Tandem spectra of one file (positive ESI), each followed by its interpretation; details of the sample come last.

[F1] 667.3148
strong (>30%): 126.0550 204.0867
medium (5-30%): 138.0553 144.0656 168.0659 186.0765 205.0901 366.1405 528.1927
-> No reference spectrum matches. Formula: undetermined. Small ions: 168.0659 C8H10NO3+, 144.0656 C6H10NO3+, 138.0553 C7H8NO2+, 126.0550 C6H8NO2+. tR 351 s.

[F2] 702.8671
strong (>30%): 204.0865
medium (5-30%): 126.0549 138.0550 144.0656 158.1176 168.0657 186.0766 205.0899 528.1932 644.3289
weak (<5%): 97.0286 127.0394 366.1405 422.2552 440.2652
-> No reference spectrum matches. Formula: undetermined. Small ions: 168.0657 C8H10NO3+, 158.1176 C8H16NO2+, 144.0656 C6H10NO3+, 138.0550 C7H8NO2+. tR 370 s.

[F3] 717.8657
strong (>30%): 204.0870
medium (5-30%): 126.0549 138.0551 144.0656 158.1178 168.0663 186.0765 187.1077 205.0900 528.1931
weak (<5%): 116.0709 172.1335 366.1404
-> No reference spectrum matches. Formula: undetermined. Small ions: 168.0663 C8H10NO3+, 158.1178 C8H16NO2+, 144.0656 C6H10NO3+, 138.0551 C7H8NO2+. tR 352 s.

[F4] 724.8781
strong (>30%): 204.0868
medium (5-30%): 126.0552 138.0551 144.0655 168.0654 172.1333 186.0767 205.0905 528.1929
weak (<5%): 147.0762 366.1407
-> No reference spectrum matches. Formula: undetermined. Small ions: 144.0655 C6H10NO3+, 138.0551 C7H8NO2+, 126.0552 C6H8NO2+. tR 365 s.

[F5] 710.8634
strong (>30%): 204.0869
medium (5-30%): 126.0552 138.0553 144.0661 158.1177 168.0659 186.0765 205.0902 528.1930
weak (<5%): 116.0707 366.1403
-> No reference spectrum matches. Formula: undetermined. Small ions: 168.0659 C8H10NO3+, 158.1177 C8H16NO2+, 144.0661 C6H10NO3+, 138.0553 C7H8NO2+, 126.0552 C6H8NO2+. tR 358 s.

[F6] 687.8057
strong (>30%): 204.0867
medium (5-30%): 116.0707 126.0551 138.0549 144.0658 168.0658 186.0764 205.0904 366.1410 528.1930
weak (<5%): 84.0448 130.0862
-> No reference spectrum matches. Formula: undetermined. Small ions: 168.0658 C8H10NO3+, 144.0658 C6H10NO3+, 126.0551 C6H8NO2+, 116.0707 C5H10NO2+. tR 365 s.

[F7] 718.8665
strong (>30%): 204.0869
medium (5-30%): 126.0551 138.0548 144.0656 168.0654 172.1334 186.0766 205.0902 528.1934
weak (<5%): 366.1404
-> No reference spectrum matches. Formula: undetermined. Small ions: 172.1334 C9H18NO2+, 144.0656 C6H10NO3+, 126.0551 C6H8NO2+. tR 363 s.

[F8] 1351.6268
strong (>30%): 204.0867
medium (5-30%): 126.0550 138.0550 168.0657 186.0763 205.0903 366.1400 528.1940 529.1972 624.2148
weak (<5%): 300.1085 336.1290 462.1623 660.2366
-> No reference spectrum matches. Formula: undetermined. Small ions: 168.0657 C8H10NO3+, 126.0550 C6H8NO2+. tR 364 s.

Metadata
Source: Melophlus (sponge)
Material: frozen sponge tissue
Extract: dichloromethane-methanol (1:1)
Setting: Guam
Method: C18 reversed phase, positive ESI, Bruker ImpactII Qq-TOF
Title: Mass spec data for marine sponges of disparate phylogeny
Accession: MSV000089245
